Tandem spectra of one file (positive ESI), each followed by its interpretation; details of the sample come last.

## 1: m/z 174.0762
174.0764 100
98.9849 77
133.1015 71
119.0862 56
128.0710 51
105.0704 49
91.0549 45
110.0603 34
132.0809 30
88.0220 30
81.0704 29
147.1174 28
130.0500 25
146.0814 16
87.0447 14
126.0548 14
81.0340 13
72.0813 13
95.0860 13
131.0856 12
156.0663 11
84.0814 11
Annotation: Tentative composition C7H12NO4+. Retention time: 18.0 min.

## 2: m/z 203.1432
203.1434 100 precursor
133.1015 38 C10H13+ (loss of C4H6O)
126.0553 38
159.1171 36 C12H15+ (loss of C2H4O)
117.0703 30 C9H9+ (loss of C5H10O)
138.0553 21
144.0658 20
84.0451 19
119.0858 19 C9H11+ (loss of C5H8O)
91.0549 19 C7H7+ (loss of C7H12O)
105.0704 19 C8H9+ (loss of C6H10O)
162.0765 18
85.0291 16
185.1330 15 C14H17+ (loss of H2O)
143.0860 12 C11H11+ (loss of C3H8O)
131.0860 12 C10H11+ (loss of C4H8O)
147.1169 12 C11H15+ (loss of C3H4O)
81.0705 11 C6H9+ (loss of C8H10O)
95.0861 10 C7H11+ (loss of C7H8O)
93.0702 10 C7H9+ (loss of C7H10O)
121.1015 9 C9H13+ (loss of C5H6O)
107.0858 8 C8H11+ (loss of C6H8O)
Annotation: Tentative composition C14H19O+. A better scan would help confirm this. Retention time: 17.9 min.

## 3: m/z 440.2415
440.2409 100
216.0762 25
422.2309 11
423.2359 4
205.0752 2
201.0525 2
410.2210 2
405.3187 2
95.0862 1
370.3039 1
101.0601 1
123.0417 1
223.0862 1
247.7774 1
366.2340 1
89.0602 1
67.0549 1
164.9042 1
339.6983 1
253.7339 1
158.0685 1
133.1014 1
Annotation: Fragments with one fitting formula: 101.0601 C5H9O2+, 95.0862 C7H11+. Retention time: 17.9 min.

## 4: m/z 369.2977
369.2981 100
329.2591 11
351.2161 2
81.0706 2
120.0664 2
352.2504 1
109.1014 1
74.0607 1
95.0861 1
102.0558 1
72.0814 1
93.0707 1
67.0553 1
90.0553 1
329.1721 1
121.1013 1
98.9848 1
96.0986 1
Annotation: Fragments with one fitting formula: 120.0664 C4H10NO3+, 109.1014 C8H13+, 102.0558 C4H8NO2+, 95.0861 C7H11+, 93.0707 C7H9+, 90.0553 C3H8NO2+, 81.0706 C6H9+, 74.0607 C3H8NO+, 72.0814 C4H10N+. Retention time: 17.9 min.

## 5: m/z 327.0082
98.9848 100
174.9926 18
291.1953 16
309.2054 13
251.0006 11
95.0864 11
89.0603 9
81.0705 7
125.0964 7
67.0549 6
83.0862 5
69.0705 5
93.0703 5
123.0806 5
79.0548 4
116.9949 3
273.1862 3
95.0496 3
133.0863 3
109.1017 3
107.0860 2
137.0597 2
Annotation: Tentative composition C9H19Cl3O4P+. Retention time: 18.0 min.

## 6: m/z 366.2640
366.2650 100 precursor
106.0504 59 C3H8NO3+
90.0556 59 C3H8NO2+
60.0452 33 C2H6NO+
81.0705 24 C6H9+
93.0705 22 C7H9+
95.0862 20 C7H11+
277.2166 17 C18H29O2+ (loss of C3H7NO2)
348.2534 15
107.0860 14 C8H11+
69.0707 13 C5H9+
79.0550 13 C6H7+
320.2588 13 C20H34NO2+ (loss of CH2O2)
67.0549 12 C5H7+
121.1014 12 C9H13+
109.1018 12 C8H13+
88.0399 9 C3H6NO2+
135.1167 9 C10H15+
261.2220 7 C18H29O+ (loss of C3H7NO3)
91.0547 7 C7H7+
349.2004 6
55.0550 6 C4H7+
Annotation: Likely formula C21H35NO4 ([M+H]+, ion C21H36NO4+). Likely class: Carboxylic acids and derivatives. Retention time: 17.9 min.

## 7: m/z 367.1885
367.1903 100 precursor
90.0556 16
81.0705 8 C6H9+
95.0860 7 C7H11+
69.0704 6 C5H9+
106.0502 6
93.0705 6 C7H9+
349.2576 5
59.0499 3 C3H7O+
278.2198 3
321.2606 3
79.0547 2 C6H7+
349.1972 2
60.0453 2
67.0547 2 C5H7+
101.0600 2 C5H9O2+
109.1014 2 C8H13+
107.0858 2 C8H11+
109.0653 2 C7H9O+
89.9264 2
123.0807 2 C8H11O+
125.0958 2 C8H13O+
Annotation: Likely formula C18H32O5 ([M+K]+, ion C18H32KO5+). Another ion of the same compound would help confirm this. Retention time: 18.0 min.

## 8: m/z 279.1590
149.0237 100 C8H5O3+ (loss of C8H18O)
219.0572 39
279.1585 33 precursor
81.0706 26 C6H9+ (loss of C10H14O4)
95.0861 23 C7H11+ (loss of C9H12O4)
67.0551 17 C5H7+
220.0600 11
109.1014 11 C8H13+ (loss of C8H10O4)
57.0706 11 C4H9+
150.0272 9
107.0859 8 C8H11+ (loss of C8H12O4)
69.0705 4 C5H9+
93.0702 4
109.0655 4
123.1170 4
168.0429 4
71.0862 3
83.0862 3
119.0854 3
79.0549 3
135.1171 3
147.1168 3
Annotation: Likely formula C16H22O4 ([M+H]+, ion C16H23O4+). Likely class: Benzene and substituted derivatives. Retention time: 18.1 min.
Candidates for C16H22O4 [M+H]+, with the chance of each: Dibutyl phthalate, CCCCOC(=O)c1ccccc1C(=O)OCCCC, p=0.30; Diisobutyl phthalate, CC(C)COC(=O)c1ccccc1C(=O)OCC(C)C, p=0.06; not listed, p=0.64

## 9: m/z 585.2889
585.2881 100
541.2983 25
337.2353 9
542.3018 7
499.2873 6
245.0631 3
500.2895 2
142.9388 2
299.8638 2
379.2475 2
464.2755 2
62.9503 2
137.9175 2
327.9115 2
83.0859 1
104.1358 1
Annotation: Tentative composition C27H46NaO12+. A better scan would help confirm this. Retention time: 18.2 min.

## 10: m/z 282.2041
114.9619 100
89.0603 76
282.2048 75 precursor
133.0863 53
162.0681 33
171.0240 24
81.0707 23 C6H9+
177.1124 15
95.0860 14 C7H11+ (loss of C7H18NNaO3)
93.0704 12 C7H9+ (loss of C7H20NNaO3)
265.1796 11
107.0860 11 C8H11+ (loss of C6H18NNaO3)
69.0706 11 C5H9+
161.0599 10
236.1654 10
121.1015 10 C9H13+ (loss of C5H16NNaO3)
83.0860 9 C6H11+ (loss of C8H18NNaO3)
60.0452 9 C2H6NO+
67.0548 6 C5H7+
91.0551 6 C7H7+ (loss of C7H22NNaO3)
57.0706 6 C4H9+
109.1017 5 C8H13+ (loss of C6H16NNaO3)
Annotation: Likely formula C14H29NO3 ([M+Na]+, ion C14H29NNaO3+). Likely class: Fatty Acyls. Another ion of the same compound would help confirm this. Retention time: 17.9 min.

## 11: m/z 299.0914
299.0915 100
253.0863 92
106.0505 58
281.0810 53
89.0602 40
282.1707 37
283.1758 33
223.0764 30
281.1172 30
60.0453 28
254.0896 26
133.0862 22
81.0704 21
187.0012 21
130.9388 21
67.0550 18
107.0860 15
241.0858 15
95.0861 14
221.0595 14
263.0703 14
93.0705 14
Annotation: Likely formula C17H14O5 ([M+H]+, ion C17H15O5+). Retention time: 18.2 min.

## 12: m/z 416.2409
416.2416 100 precursor
120.0659 21 C4H10NO3+
74.0608 12 C3H8NO+
380.2775 9
102.0554 7 C4H8NO2+
398.2309 7 C22H33NNaO4+ (loss of H2O)
88.0762 7 C4H10NO+
300.1581 7 C16H23NNaO3+ (loss of C6H12O2)
204.1365 5 C11H19NNaO+
318.1690 3 C16H25NNaO4+ (loss of C6H10O)
95.0861 3 C7H11+
375.2122 2
67.0551 2 C5H7+
399.2335 2
81.0705 2 C6H9+
398.2861 1
91.0548 1 C7H7+
119.0859 1 C9H11+
290.1689 1
155.0583 1
69.0707 1 C5H9+
167.0708 1 C9H11O3+
Annotation: Likely formula C22H35NO5 ([M+Na]+, ion C22H35NNaO5+). Another ion of the same compound would help confirm this. Retention time: 18.0 min.

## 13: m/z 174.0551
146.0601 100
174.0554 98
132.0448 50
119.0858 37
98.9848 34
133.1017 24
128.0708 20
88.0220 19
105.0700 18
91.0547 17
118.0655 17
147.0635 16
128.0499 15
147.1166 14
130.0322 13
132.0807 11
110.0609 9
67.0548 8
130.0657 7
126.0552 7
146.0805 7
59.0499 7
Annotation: Likely formula C10H7NO2 ([M+H]+, ion C10H8NO2+). Retention time: 18.2 min.

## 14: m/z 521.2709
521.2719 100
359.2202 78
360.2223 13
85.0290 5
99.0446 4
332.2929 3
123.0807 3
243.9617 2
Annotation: Losses from the precursor: C6H10O5 to 359.2202. Fragments with one fitting formula: 85.0290 C4H5O2+. Retention time: 17.8 min.

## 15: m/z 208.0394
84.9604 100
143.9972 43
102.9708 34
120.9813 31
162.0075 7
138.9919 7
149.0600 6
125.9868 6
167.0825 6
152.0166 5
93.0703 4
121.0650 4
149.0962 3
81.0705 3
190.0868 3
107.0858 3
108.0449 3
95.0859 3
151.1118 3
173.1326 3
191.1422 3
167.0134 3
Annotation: Probably not a sample metabolite as such: calcium adduct ion, CaC7H10N3O2+. Retention time: 18.1 min.

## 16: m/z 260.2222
106.0868 100 C4H12NO2+ (*N(CCO)CCO)
88.0763 59 C4H10NO+ (loss of C10H20O2)
260.2224 20 precursor
199.1697 20 C12H23O2+ (loss of C2H7NO)
70.0659 14 C4H8N+ (loss of C10H22O3)
123.0808 9 C8H11O+ (loss of C6H19NO2)
121.0652 8 C8H9O+ (loss of C6H21NO2)
71.0863 7 C5H11+ (*CCCCC)
95.0863 7 C7H11+ (loss of C7H19NO3)
107.0903 6
106.0503 4 C3H8NO3+ (loss of C11H22)
81.0342 4
81.0706 3
57.0707 3
67.0550 3
200.1730 3
85.1020 3
89.0797 3
93.0706 2
109.1018 2
91.0549 2
242.2133 1
Annotation: [M+H]+ of C14H29NO3, probably N,N-bis(2-hydroxyethyl)decanamide, CCCCCCCCCC(=O)N(CCO)CCO. Likely class: Fatty Acyls. Retention time: 17.9 min.
Candidates for C14H29NO3 [M+H]+, with the chance of each: N,N-bis(2-hydroxyethyl)decanamide, CCCCCCCCCC(=O)N(CCO)CCO, p=0.75; not listed, p=0.25

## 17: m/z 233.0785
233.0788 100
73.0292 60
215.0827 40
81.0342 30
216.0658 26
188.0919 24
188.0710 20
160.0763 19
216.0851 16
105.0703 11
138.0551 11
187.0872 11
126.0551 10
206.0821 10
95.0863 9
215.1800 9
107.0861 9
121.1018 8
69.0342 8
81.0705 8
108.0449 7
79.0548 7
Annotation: Tentative composition C11H14NaO4+. The call may need more than this one scan. Retention time: 18.1 min.

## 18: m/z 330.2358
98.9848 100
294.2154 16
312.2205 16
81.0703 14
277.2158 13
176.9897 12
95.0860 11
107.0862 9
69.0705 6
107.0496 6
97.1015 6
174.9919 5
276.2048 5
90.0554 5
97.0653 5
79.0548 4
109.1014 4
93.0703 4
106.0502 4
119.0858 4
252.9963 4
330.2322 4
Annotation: Ion formula C18H33O5+; adduct and structure open. The selected precursor is its M+1 isotope peak. Retention time: 18.2 min.

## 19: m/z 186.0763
88.0222 100
186.0766 61 precursor
122.0605 55 C7H8NO+ (loss of CH2O2 + H2O)
144.0659 54 C6H10NO3+ (loss of C2H2O)
126.0553 42 C6H8NO2+ (loss of C2H4O2)
81.0342 30 C5H5O+ (loss of C3H7NO3)
83.0861 25 C6H11+ (loss of C2HNO4)
168.0660 24 C8H10NO3+ (loss of H2O)
138.0552 24 C7H8NO2+ (loss of CH4O2)
150.0552 17 C8H8NO2+ (loss of 2 H2O)
69.0343 11 C4H5O+ (loss of C4H7NO3)
98.0606 11 C5H8NO+ (loss of C3H4O3)
109.0287 9 C6H5O2+ (loss of C2H7NO2)
85.0290 9 C4H5O2+ (loss of C4H7NO2)
127.0391 8 C6H7O3+ (loss of C2H5NO)
80.0502 8 C5H6N+ (loss of C3H6O4)
169.0980 8
124.0395 8 C6H6NO2+ (loss of C2H6O2)
84.0450 7 C4H6NO+ (loss of C4H6O3)
145.0687 7
131.0862 6
97.0287 6 C5H5O2+ (loss of C3H7NO2)
Annotation: Ion formula C8H12NO4+; adduct and structure open. Retention time: 17.9 min.
Candidates, with the chance of each: N-Acetyl-D-Mannosamine, CC(=O)NC(C=O)C(O)C(O)C(O)CO as [M+H-2H2O]+, p=0.21; 2-Acetamidoglucal, CC(=O)NC1=COC(CO)C(O)C1O as [M+H-H2O]+, p=0.06; CC(=O)NC1C2OCC(O2)C(O)C1O as [M+H-H2O]+, p=0.04; not listed, p=0.69

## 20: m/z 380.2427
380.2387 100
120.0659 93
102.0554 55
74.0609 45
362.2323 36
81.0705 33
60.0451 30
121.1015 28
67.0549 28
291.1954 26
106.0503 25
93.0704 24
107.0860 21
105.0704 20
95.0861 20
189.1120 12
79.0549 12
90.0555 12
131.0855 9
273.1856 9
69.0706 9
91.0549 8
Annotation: Losses from the precursor: H2O to 362.2323. Fragments with one fitting formula: 121.1015 C9H13+, 120.0659 C4H10NO3+, 107.0860 C8H11+, 106.0503 C3H8NO3+, 105.0704 C8H9+, 102.0554 C4H8NO2+, 95.0861 C7H11+, 93.0704 C7H9+, 91.0549 C7H7+, 90.0555 C3H8NO2+, 81.0705 C6H9+, 79.0549 C6H7+, 67.0549 C5H7+, 60.0451 C2H6NO+. Retention time: 17.9 min.

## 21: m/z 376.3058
313.2381 100 C18H33O4+ (loss of C2H9NO)
314.2411 39
295.2272 32 C18H31O3+ (loss of C2H11NO2)
277.2170 8 C18H29O2+ (loss of C2H13NO3)
67.0550 5 C5H7+
137.0596 5 C8H9O2+
296.2301 5
121.1010 5 C9H13+
141.1273 5 C9H17O+
93.0703 5 C7H9+
109.1017 5 C8H13+
95.0860 5 C7H11+
358.2046 4
161.1323 4 C12H17+
348.8665 4
99.0807 4
Annotation: Likely formula C20H38O5 ([M+NH4]+, ion C20H42NO5+). Retention time: 18.2 min.

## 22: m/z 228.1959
212.0659 100
95.0862 85 C7H11+ (loss of C6H15NO2)
109.1018 49 C8H13+ (loss of C5H13NO2)
83.0863 39 C6H11+ (loss of C7H15NO2)
81.0706 38 C6H9+ (loss of C7H17NO2)
175.1487 35 C13H19+ (loss of 2 H2O + NH3)
67.0551 35 C5H7+ (loss of C8H19NO2)
69.0707 23 C5H9+ (loss of C8H17NO2)
97.1020 18 C7H13+ (loss of C6H13NO2)
88.0762 17 C4H10NO+ (loss of C9H16O)
193.1588 17 C13H21O+ (loss of H2O + NH3)
55.0552 16 C4H7+ (loss of C9H19NO2)
100.1128 14 C6H14N+ (loss of C7H12O2)
133.1013 14 C10H13+ (loss of C3H13NO2)
147.1168 13 C11H15+ (loss of C2H11NO2)
101.1158 12
228.1976 11 precursor
119.0860 10 C9H11+ (loss of C4H15NO2)
123.1171 9 C9H15+ (loss of C4H11NO2)
110.1049 9
93.0704 8 C7H9+ (loss of C6H17NO2)
105.0703 8 C8H9+ (loss of C5H17NO2)
Annotation: Likely formula C13H25NO2 ([M+H]+, ion C13H26NO2+). Retention time: 18.1 min.

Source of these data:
Organism: Cyrtopodium glutiniferum
Acquired on: Q Exactive Plus
Study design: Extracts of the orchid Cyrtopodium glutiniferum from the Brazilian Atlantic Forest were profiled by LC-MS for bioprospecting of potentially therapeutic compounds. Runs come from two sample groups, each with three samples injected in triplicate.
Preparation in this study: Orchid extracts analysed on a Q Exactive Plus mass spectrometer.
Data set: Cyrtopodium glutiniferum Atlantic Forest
